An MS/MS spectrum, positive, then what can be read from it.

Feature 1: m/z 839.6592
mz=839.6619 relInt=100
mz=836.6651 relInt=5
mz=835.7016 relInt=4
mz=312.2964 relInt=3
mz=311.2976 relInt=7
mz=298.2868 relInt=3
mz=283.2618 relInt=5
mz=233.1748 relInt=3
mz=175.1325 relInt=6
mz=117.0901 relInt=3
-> Best ion formula, uncertain: C47H92NaO10+. Another ion of the same compound would help confirm this. It comes off at 8.6 min.

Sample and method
Mass spectrometer: maXis
Study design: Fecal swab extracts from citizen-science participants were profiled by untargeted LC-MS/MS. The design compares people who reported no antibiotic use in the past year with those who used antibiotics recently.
Run type: blank
Method: RP C18 LC-MS/MS positive, maXis qTOF
Dataset: AMG 500 antibiotics 09222016
Repository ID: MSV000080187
